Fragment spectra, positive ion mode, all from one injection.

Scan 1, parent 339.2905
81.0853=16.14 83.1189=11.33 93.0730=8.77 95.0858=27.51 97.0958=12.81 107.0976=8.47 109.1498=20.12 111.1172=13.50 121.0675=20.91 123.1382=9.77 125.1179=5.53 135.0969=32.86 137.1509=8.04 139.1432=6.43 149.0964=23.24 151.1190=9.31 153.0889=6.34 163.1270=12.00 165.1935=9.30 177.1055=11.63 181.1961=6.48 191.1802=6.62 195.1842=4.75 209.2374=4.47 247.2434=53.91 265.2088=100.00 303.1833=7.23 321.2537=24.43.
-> Best ion formula, uncertain: C21H39O3+. Possibly formed in the source. Some main peaks are unassigned, so the spectrum may be mixed. Retention time: 15.9 min.

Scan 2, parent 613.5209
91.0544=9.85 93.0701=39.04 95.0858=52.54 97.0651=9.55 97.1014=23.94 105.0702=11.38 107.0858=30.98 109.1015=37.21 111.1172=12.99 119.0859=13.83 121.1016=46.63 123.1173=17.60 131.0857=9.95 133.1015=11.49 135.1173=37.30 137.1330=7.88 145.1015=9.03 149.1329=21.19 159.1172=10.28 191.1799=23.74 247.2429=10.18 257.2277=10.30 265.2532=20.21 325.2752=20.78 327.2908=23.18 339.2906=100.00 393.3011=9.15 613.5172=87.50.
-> Formula candidates: C40H69O4+ (100% of fragment height). The first would be C40H68O4 as [M+H]+. Assuming C40H69O4+: peaks explained: 393.3011 C24H41O4+, 339.2906 C21H39O3+, 327.2908 C20H39O3+, 325.2752 C20H37O3+, 265.2532 C18H33O+, 257.2277 C19H29+, 247.2429 C18H31+, 191.1799 C14H23+, 159.1172 C12H15+, 149.1329 C11H17+, 145.1015 C11H13+, 137.1330 C10H17+, 135.1173 C10H15+, 133.1015 C10H13+, 131.0857 C10H11+, 123.1173 C9H15+, 121.1016 C9H13+, 119.0859 C9H11+, 111.1172 C8H15+, 109.1015 C8H13+, 107.0858 C8H11+, 105.0702 C8H9+, 97.1014 C7H13+, 97.0651 C6H9O+, 95.0858 C7H11+, 93.0701 C7H9+, 91.0544 C7H7+. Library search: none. Retention time: 15.9 min.

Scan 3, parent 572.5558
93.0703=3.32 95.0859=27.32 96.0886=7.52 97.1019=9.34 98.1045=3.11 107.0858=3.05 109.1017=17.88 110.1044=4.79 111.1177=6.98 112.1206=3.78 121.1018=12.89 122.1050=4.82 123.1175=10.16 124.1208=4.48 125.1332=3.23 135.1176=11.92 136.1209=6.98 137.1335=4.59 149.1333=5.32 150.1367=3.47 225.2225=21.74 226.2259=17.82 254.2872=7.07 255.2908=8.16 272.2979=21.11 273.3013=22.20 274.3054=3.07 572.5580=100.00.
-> Small ions: 149.1333 C11H17+, 137.1335 C10H17+, 135.1176 C10H15+, 125.1332 C9H17+, 123.1175 C9H15+, 121.1018 C9H13+, 111.1177 C8H15+, 109.1017 C8H13+, 107.0858 C8H11+, 97.1019 C7H13+, 95.0859 C7H11+, 93.0703 C7H9+. No formula scored well. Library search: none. Retention time: 16.0 min.

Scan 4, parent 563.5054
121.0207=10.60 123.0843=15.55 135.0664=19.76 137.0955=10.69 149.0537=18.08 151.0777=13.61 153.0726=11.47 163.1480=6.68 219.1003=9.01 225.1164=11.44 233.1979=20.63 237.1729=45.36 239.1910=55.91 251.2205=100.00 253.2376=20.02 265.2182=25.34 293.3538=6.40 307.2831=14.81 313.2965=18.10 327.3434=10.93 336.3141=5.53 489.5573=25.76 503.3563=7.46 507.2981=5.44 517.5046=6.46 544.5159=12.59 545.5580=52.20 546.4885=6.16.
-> Ion formula C36H67O4+; adduct and structure open. A better scan would help confirm this. Some main peaks are unassigned, so the spectrum may be mixed. Retention time: 16.0 min.

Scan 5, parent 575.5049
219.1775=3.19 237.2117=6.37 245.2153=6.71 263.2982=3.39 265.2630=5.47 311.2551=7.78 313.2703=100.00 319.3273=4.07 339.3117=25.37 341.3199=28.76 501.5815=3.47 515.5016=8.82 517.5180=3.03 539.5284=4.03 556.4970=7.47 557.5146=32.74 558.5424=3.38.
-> Best ion formula, uncertain: C37H67O4+. A better scan would help confirm this. Some main peaks are unassigned, so the spectrum may be mixed. Retention time: 16.0 min.

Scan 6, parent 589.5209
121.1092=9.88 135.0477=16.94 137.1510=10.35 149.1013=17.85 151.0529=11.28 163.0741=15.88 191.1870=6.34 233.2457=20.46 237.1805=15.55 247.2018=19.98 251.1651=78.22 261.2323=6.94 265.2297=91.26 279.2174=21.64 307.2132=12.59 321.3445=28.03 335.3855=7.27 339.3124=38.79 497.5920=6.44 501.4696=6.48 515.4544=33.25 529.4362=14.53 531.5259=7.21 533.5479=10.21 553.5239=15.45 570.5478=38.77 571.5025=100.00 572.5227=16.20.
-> Best ion formula, uncertain: C38H69O4+. Some main peaks are unassigned, so the spectrum may be mixed. Retention time: 16.1 min.

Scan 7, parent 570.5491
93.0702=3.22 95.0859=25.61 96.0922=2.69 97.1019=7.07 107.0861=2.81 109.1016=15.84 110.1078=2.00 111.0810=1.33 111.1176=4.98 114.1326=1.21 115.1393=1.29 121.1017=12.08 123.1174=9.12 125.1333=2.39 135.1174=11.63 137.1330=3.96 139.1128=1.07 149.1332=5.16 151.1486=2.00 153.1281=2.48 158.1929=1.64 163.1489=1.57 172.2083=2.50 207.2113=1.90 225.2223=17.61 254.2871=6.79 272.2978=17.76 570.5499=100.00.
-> Small ions: 163.1489 C12H19+, 153.1281 C10H17O+, 151.1486 C11H19+, 149.1332 C11H17+, 137.1330 C10H17+, 135.1174 C10H15+, 125.1333 C9H17+, 123.1174 C9H15+, 121.1017 C9H13+, 111.1176 C8H15+, 111.0810 C7H11O+, 109.1016 C8H13+, 107.0861 C8H11+, 97.1019 C7H13+, 95.0859 C7H11+, 93.0702 C7H9+. No formula scored well. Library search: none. Retention time: 16.1 min.

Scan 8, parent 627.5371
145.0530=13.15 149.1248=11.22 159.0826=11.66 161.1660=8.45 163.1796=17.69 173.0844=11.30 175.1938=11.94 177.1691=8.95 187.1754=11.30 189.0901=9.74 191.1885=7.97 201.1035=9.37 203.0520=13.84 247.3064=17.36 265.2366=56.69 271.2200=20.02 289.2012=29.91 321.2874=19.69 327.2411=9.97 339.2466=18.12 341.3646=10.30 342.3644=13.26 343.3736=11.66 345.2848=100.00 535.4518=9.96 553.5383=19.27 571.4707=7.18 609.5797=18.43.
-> Best ion formula, uncertain: C41H71O4+. Some main peaks are unassigned, so the spectrum may be mixed. Retention time: 16.2 min.

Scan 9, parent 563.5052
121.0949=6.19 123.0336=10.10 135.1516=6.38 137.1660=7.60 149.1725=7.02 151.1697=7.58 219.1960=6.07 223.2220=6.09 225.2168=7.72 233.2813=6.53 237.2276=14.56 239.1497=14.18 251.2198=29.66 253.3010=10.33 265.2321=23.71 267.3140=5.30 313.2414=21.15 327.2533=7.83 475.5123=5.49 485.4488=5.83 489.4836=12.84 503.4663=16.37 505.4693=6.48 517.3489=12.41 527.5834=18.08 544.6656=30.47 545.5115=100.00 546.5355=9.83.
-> Ion formula C36H67O4+; adduct and structure open. A better scan would help confirm this. Some main peaks are unassigned, so the spectrum may be mixed. Retention time: 16.2 min.

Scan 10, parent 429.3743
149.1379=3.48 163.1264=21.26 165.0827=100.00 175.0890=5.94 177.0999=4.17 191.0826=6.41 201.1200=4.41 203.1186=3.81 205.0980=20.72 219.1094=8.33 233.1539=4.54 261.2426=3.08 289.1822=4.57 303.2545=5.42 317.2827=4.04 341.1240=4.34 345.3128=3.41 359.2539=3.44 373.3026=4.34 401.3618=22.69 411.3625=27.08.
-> Best ion formula, uncertain: C29H49O2+. Some main peaks are unassigned, so the spectrum may be mixed. Retention time: 16.2 min.

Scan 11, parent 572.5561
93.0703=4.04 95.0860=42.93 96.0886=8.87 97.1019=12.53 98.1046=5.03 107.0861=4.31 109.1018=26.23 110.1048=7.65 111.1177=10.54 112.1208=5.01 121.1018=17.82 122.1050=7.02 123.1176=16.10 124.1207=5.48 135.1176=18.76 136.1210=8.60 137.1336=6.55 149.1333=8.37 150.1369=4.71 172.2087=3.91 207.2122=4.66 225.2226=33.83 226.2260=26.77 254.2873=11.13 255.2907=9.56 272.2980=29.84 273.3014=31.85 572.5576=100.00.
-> Small ions: 149.1333 C11H17+, 137.1336 C10H17+, 135.1176 C10H15+, 123.1176 C9H15+, 121.1018 C9H13+, 111.1177 C8H15+, 109.1018 C8H13+, 107.0861 C8H11+, 97.1019 C7H13+, 95.0860 C7H11+, 93.0703 C7H9+. No formula scored well. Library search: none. Retention time: 16.2 min.

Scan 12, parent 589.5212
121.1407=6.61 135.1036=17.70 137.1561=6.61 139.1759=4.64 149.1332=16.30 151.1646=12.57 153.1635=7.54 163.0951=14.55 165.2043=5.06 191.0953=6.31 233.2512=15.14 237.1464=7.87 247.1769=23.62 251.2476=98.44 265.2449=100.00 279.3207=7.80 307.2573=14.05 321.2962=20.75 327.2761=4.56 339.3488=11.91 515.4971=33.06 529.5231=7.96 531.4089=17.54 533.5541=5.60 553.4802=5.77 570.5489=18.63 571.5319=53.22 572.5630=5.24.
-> Best ion formula, uncertain: C38H69O4+. A better scan would help confirm this. Some main peaks are unassigned, so the spectrum may be mixed. Retention time: 16.2 min.

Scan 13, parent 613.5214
91.0545=18.24[C7H7+] 93.0702=15.19[C7H9+] 95.0859=35.45[C7H11+] 97.0651=5.24[C6H9O+] 97.1016=11.66[C7H13+] 105.0703=15.87[C8H9+] 107.0860=10.64[C8H11+] 109.1017=22.74[C8H13+] 111.1173=5.14[C8H15+] 117.0702=7.09[C9H9+] 119.0861=23.85[C9H11+] 121.1017=11.95[C9H13+] 123.1173=13.88[C9H15+] 131.0861=9.12[C10H11+] 133.1018=18.02[C10H13+] 135.1175=6.82[C10H15+] 137.1331=7.55[C10H17+] 145.1020=6.68[C11H13+] 147.1174=9.01[C11H15+] 171.1177=5.05[C13H15+] 175.1491=5.43[C13H19+] 203.1804=22.00[C15H23+] 253.2540=10.14[C17H33O+] 269.2277=5.45[C20H29+] 325.2761=5.21[C20H37O3+] 327.2910=100.00[C20H39O3+] 381.3015=9.13[C23H41O4+] 613.5195=52.54[precursor].
-> Best ion formula, uncertain: C40H69O4+. Retention time: 16.2 min.

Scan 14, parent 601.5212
175.0988=3.12 177.1465=3.45 239.1797=4.46[C18H23+] 245.2125=4.82[C14H29O3+] 263.1469=3.84 265.2495=5.33 271.2071=5.04[C19H27O+] 313.2834=34.01 319.2809=3.33 327.2787=3.52 337.2865=4.81 339.3059=100.00[C25H39+] 345.2545=17.97 583.5663=11.72.
-> Best ion formula, uncertain: C39H69O4+. A better scan would help confirm this. (p = 0.72). Retention time: 16.3 min.

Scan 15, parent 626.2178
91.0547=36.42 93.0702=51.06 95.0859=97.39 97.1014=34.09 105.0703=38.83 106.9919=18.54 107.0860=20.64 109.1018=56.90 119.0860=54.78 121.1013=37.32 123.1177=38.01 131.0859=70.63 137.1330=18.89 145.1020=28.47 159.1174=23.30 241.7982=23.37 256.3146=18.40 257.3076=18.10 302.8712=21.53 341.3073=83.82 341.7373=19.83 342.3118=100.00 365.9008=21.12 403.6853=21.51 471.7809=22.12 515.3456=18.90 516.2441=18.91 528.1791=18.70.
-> Reads as siloxane background ion. A better scan would help confirm this. (p = 0.93). Retention time: 16.3 min.

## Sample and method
Organism: Homo sapiens
Instrument: LTQ Orbitrap Velos
Sample: material: cells; time: 24 h; treatment: mock infection; strain: HEK293T-ACE2
Data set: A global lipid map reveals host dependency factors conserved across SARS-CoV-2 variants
